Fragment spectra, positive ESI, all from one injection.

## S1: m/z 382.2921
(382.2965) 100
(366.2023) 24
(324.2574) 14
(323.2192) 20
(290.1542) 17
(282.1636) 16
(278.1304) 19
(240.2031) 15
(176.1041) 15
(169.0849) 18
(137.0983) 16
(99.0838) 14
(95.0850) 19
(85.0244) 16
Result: Best ion formula, uncertain: C22H40NO4+. This scan alone may not settle the call. Retention time: 315 s.

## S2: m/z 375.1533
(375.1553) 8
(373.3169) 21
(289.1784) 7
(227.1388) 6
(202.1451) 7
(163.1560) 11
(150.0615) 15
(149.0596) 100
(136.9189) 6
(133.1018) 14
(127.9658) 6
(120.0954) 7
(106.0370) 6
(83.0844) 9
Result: Small ions: 163.1560 C6H19N4O+, 83.0844 C6H11+. Retention time: 326 s.

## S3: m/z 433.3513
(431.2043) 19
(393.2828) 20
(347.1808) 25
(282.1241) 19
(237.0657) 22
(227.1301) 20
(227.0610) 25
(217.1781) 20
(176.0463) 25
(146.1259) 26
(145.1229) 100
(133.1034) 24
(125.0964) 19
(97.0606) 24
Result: Best ion formula, uncertain: C24H49O6+. Some main peaks are unassigned, so the spectrum may be mixed. Retention time: 379 s.

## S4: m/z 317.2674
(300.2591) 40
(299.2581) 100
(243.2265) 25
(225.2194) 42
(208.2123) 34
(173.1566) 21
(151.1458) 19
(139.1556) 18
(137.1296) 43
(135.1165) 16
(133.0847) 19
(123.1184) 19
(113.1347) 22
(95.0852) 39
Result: C18H37O4+; most likely C18H36O4 as [M+H]+. No structure assigned. Some main peaks are unassigned, so the spectrum may be mixed. Retention time: 406 s.

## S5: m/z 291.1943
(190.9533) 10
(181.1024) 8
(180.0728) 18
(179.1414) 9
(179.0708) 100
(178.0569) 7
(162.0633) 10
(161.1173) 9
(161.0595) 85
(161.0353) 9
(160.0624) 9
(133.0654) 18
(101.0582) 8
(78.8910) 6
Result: Tentative formulas, best first: C18H27O3+ (46% of fragment height). If C18H27O3+: main product ions: 179.1414 C12H19O+, 179.0708 C10H11O3+, 161.1173 C8H17O3+, 161.0595 C10H9O2+, 133.0654 C9H9O+, 101.0582 C5H9O2+. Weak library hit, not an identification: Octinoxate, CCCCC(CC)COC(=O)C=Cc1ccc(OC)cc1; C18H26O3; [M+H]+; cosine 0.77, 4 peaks. Retention time: 432 s.

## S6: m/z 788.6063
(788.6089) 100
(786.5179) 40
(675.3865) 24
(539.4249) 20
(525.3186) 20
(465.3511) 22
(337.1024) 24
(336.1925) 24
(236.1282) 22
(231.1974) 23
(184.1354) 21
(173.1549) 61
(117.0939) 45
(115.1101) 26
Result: Best ion formula, uncertain: C40H86NO13+. Another ion of the same compound would help confirm this. Retention time: 445 s.

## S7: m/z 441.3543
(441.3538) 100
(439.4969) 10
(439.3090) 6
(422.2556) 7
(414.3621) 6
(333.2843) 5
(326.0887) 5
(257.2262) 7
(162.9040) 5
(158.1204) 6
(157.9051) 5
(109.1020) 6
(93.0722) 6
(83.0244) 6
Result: Small ions: 109.1020 C8H13+, 83.0244 C3H3N2O+. Retention time: 481 s.

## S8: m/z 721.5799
(719.5068) 7
(703.4692) 5
(679.4939) 7
(442.4789) 6
(441.2607) 5
(434.3561) 6
(361.2875) 7 C27H37+
(300.0579) 7
(289.2375) 28 C16H33O4+
(255.1640) 5
(175.1329) 5 C9H19O3+
(146.1577) 5
(146.1273) 15
(145.1214) 100 C8H17O2+
Result: Best ion formula, uncertain: C40H81O10+. Retention time: 495 s.

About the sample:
Sample origin: Homo sapiens
MS platform: maXis
Sample: clinical group: healthy; time: Week 12; method: reverse phase C18, positive ESI, Maxis Impact II; material: skin swab, armpit
Title: Lululemon clothes study
